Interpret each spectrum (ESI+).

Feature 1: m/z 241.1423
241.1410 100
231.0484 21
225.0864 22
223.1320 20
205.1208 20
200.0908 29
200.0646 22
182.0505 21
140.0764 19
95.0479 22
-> Precursor loses H2O to 223.1320, 2 H2O to 205.1208. Retention time: 145 s.

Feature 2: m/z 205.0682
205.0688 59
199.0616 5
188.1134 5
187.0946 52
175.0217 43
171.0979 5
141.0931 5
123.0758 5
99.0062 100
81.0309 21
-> C6H14NaO6+; most likely C6H14O6 as [M+Na]+. No structure assigned. Another ion of the same compound would help confirm this. Retention time: 146 s.
Annotated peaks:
205.0688 C6H14NaO6+ precursor
175.0217 C4H8NaO6+ (loss of C2H6)
81.0309 C3H6NaO+

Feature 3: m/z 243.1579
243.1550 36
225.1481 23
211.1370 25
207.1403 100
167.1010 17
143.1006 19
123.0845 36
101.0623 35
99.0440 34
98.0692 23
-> Precursor loses H2O to 225.1481. Retention time: 147 s.

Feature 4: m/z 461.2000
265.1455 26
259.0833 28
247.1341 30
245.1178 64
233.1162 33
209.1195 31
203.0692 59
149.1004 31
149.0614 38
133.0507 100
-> C21H33O11+; most likely C21H32O11 as [M+H]+. No structure assigned. Retention time: 148 s.

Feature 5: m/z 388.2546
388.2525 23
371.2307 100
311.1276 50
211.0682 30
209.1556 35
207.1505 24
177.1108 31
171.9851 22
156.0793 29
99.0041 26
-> Tentative composition C16H38NO9+. This scan alone may not settle the call. Retention time: 149 s.

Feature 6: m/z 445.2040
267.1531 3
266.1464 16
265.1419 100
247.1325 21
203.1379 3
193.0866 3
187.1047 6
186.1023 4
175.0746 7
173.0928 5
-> C21H33O10+; most likely C21H32O10 as [M+H]+. No structure assigned. This scan alone may not settle the call. Retention time: 151 s.
Annotated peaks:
265.1419 C15H21O4+
247.1325 C15H19O3+
175.0746 C11H11O2+
Candidates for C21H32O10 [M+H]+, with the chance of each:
dihydrophaseic acid 4-O-glucoside, CC(C=CC1(O)C2(C)COC1(C)CC(OC1OC(CO)C(O)C(O)C1O)C2)=CC(=O)O: 0.22
not listed: 0.78

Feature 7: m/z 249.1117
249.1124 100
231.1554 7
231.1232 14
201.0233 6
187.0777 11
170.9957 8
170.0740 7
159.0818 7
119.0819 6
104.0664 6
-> Tentative composition C14H17O4+. This scan alone may not settle the call. Retention time: 152 s.

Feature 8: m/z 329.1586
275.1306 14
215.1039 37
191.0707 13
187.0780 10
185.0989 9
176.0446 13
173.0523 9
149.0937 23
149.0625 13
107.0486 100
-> Tentative composition C16H25O7+. This scan alone may not settle the call. Retention time: 153 s.

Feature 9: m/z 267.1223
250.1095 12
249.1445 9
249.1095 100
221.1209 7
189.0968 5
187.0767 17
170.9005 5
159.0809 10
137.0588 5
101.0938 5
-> Composition C14H19O5+; not identified further. This scan alone may not settle the call. Retention time: 153 s.

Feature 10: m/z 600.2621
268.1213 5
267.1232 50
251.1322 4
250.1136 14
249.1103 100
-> Tentatively Lyoniresinol 9'-glucoside, COc1cc(C2c3c(cc(OC)c(O)c3OC)CC(CO)C2COC2OC(CO)C(O)C(O)C2O)cc(OC)c1O or a related isomer (C28H38O13, [M+NH4]+). Class: Lignan glycosides. Retention time: 154 s.
Annotated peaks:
267.1232 C14H19O5+
249.1103 C14H17O4+
Candidates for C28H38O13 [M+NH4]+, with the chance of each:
Lyoniresinol 9'-glucoside, COc1cc(C2c3c(cc(OC)c(O)c3OC)CC(CO)C2COC2OC(CO)C(O)C(O)C2O)cc(OC)c1O: 0.56
Lyoniresinol 9-glucoside, COc1cc(C2c3c(cc(OC)c(O)c3OC)CC(COC3OC(CO)C(O)C(O)C3O)C2CO)cc(OC)c1O: 0.17
not listed: 0.27

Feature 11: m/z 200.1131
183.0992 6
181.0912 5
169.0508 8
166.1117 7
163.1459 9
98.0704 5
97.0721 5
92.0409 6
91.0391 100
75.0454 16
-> Tentative composition C6H18NO6+. This scan alone may not settle the call. Retention time: 154 s.
Annotated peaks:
91.0391 C3H7O3+

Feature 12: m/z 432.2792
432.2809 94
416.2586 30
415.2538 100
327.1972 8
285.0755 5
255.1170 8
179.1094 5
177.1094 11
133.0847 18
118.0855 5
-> Tentative composition C18H42NO10+. Another ion of the same compound would help confirm this. Retention time: 155 s.
Annotated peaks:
432.2809 C18H42NO10+ precursor
415.2538 C18H39O10+ (loss of NH3)
133.0847 C6H13O3+

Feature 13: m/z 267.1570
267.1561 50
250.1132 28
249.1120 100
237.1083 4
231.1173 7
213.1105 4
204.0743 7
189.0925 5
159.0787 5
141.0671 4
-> Tentative composition C15H23O4+. This scan alone may not settle the call. Some main peaks are unassigned, so the spectrum may be mixed. Retention time: 155 s.

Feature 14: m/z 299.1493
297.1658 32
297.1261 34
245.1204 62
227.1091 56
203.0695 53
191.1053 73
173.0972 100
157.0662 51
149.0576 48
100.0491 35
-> Tentative composition C15H23O6+. This scan alone may not settle the call. Retention time: 155 s.

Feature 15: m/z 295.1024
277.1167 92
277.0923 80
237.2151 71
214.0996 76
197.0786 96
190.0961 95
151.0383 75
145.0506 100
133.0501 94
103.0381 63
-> Composition C11H19O9+; not identified further. This scan alone may not settle the call. Some main peaks are unassigned, so the spectrum may be mixed. Retention time: 155 s.

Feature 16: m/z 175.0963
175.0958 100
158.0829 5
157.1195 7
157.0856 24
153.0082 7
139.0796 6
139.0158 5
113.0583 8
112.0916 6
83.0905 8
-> C8H15O4+; most likely C8H14O4 as [M+H]+. No structure assigned. Retention time: 158 s.

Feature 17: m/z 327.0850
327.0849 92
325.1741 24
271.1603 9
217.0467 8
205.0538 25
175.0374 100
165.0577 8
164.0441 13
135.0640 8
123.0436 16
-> Tentative composition C18H15O6+. Retention time: 158 s.
Annotated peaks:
327.0849 C18H15O6+ precursor
175.0374 C10H7O3+
123.0436 C7H7O2+

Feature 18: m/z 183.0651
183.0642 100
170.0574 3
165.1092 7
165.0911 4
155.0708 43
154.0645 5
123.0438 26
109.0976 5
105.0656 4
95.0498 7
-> C9H11O4+; most likely C9H10O4 as [M+H]+. No structure assigned. This scan alone may not settle the call. Retention time: 159 s.
Annotated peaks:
183.0642 C9H11O4+ precursor
155.0708 C8H11O3+ (loss of CO)
123.0438 C7H7O2+ (loss of C2H4O2)
95.0498 C6H7O+ (loss of C3H4O3)
Candidates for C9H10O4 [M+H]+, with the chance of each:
Syringaldehyde, COc1cc(C=O)cc(OC)c1O: 0.26
5-hydroxy-2,4-dimethoxybenzaldehyde, COc1cc(OC)c(C=O)cc1O: 0.03
4-hydroxy-2,5-dimethoxybenzaldehyde, COc1cc(C=O)c(OC)cc1O: 0.03
not listed: 0.68

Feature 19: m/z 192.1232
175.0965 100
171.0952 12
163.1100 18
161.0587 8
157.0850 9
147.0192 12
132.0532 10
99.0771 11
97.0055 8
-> Tentatively Suberic acid, O=C(O)CCCCCCC(=O)O or a related isomer (C8H14O4, [M+NH4]+). This scan alone may not settle the call. Retention time: 159 s.
Annotated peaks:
175.0965 C8H15O4+ (loss of NH3)
157.0850 C8H13O3+ (loss of H2O + NH3)
Candidates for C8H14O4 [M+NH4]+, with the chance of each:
Suberic acid, O=C(O)CCCCCCC(=O)O: 0.47
not listed: 0.53

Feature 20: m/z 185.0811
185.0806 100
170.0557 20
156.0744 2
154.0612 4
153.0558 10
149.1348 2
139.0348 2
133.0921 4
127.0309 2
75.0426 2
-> C9H13O4+; most likely C9H12O4 as [M+H]+. No structure assigned. Class: Phenols. This scan alone may not settle the call. Retention time: 160 s.
Annotated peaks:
185.0806 C9H13O4+ precursor
75.0426 C3H7O2+
Candidates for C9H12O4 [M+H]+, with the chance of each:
3,4,5-Trimethoxyphenol, COc1cc(O)cc(OC)c1OC: 0.09
2,4,5-trimethoxyphenol, COc1cc(OC)c(OC)cc1O: 0.06
2,3,5-trimethoxyphenol, COc1cc(O)c(OC)c(OC)c1: 0.06
2,4,6-Trimethoxyphenol, COc1cc(OC)c(O)c(OC)c1: 0.03
ubiquinol-0, COc1c(O)cc(C)c(O)c1OC: 0.03
not listed: 0.73

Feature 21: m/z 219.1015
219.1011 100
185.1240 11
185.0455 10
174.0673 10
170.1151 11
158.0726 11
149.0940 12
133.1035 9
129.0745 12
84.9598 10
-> Tentative composition C13H15O3+. Possibly formed in the source. Retention time: 161 s.

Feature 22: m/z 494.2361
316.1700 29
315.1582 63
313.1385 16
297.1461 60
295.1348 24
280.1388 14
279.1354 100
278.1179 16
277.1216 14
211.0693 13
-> Tentative composition C25H36NO9+. Retention time: 162 s.
Annotated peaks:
316.1700 C22H22NO+
315.1582 C19H23O4+
297.1461 C19H21O3+

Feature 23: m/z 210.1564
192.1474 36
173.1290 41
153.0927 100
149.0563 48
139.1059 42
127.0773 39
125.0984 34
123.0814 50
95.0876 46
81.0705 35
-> Tentative composition C13H21O2+. What was isolated is the M+1 isotope of that ion. Retention time: 162 s.

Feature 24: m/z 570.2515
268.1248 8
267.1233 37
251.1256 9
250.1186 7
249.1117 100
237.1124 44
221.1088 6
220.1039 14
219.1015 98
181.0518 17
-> Tentatively COc1cc(C2c3c(cc(OC)c(O)c3OC)CC(CO)C2COC2OC(CO)C(O)C2O)cc(OC)c1O or a related isomer (C27H36O12, [M+NH4]+). Class: Lignan glycosides. Retention time: 165 s.
Annotated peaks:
267.1233 C14H19O5+
251.1256 C14H19O4+
249.1117 C14H17O4+
237.1124 C13H17O4+
219.1015 C13H15O3+

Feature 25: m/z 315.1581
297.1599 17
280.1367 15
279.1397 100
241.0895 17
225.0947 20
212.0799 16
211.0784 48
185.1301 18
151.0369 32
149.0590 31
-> C19H23O4+; most likely C19H22O4 as [M+H]+. No structure assigned. Some main peaks are unassigned, so the spectrum may be mixed. Retention time: 165 s.

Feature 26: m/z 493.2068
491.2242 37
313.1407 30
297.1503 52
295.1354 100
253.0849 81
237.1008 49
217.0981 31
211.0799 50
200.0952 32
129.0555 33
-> Tentative composition C25H33O10+. This scan alone may not settle the call. Retention time: 166 s.

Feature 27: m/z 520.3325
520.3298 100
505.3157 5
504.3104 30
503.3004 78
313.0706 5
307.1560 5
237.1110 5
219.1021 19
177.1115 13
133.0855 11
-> Composition C22H50NO12+; not identified further. This scan alone may not settle the call. Retention time: 167 s.

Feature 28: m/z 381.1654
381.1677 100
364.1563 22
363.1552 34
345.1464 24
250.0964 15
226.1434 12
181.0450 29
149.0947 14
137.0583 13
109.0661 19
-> Precursor loses H2O to 363.1552, 2 H2O to 345.1464. Retention time: 169 s.

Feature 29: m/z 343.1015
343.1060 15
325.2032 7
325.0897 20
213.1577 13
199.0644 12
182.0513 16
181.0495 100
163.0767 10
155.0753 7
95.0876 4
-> Tentative composition C15H19O9+. Retention time: 170 s.
Annotated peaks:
325.0897 C15H17O8+ (loss of H2O)
181.0495 C9H9O4+

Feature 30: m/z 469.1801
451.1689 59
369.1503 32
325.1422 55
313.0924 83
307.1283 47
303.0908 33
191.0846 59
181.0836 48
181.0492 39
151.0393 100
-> Candidate ion formulas, none certain: C22H33N2O5S2+, score 0.10. Precursor loses H2O to 451.1689, C6H10O5 to 307.1283. Retention time: 170 s.

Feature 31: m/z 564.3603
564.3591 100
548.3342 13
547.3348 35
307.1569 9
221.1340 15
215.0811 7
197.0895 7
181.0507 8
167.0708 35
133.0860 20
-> Composition C24H54NO13+; not identified further. Class: Organooxygen compounds. This scan alone may not settle the call. Retention time: 172 s.
Annotated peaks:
564.3591 C24H54NO13+ precursor
547.3348 C24H51O13+ (loss of NH3)
221.1340 C17H17+
181.0507 C9H9O4+
167.0708 C9H11O3+
133.0860 C6H13O3+

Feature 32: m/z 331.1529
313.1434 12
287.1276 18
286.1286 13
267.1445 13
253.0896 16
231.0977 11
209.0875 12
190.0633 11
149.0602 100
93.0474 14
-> C19H23O5+; most likely C19H22O5 as [M+H]+. No structure assigned. This scan alone may not settle the call. Retention time: 172 s.
Annotated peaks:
313.1434 C19H21O4+ (loss of H2O)
287.1276 C17H19O4+ (loss of C2H4O)
149.0602 C9H9O2+

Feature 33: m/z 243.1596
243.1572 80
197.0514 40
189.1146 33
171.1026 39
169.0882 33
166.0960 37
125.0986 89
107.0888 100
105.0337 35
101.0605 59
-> Tentative composition C13H23O4+. This scan alone may not settle the call. Some main peaks are unassigned, so the spectrum may be mixed. Retention time: 173 s.

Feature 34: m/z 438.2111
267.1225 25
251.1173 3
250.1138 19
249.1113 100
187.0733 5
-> [M+NH4]+ of C22H28O8, probably Lyoniresinol, COc1cc(C2c3c(cc(OC)c(O)c3OC)CC(CO)C2CO)cc(OC)c1O. Retention time: 175 s.
Annotated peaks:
267.1225 C14H19O5+
249.1113 C14H17O4+
Candidates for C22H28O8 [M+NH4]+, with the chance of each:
Lyoniresinol, COc1cc(C2c3c(cc(OC)c(O)c3OC)CC(CO)C2CO)cc(OC)c1O: 0.77
COc1cc(C2c3c(cc(OC)c(OC)c3O)CC(CO)C2CO)cc(OC)c1O: 0.05
not listed: 0.18

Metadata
Organism or sample type: Homo sapiens
MS platform: maXis
Preparation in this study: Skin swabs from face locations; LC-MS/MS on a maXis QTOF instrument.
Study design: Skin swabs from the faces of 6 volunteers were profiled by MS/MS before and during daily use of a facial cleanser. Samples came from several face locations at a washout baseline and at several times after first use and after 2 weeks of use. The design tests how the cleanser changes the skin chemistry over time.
Run details: material: facial skin swab; treatment: Colgate facial cleanser; time: day 1, 24 hours after first use
Project: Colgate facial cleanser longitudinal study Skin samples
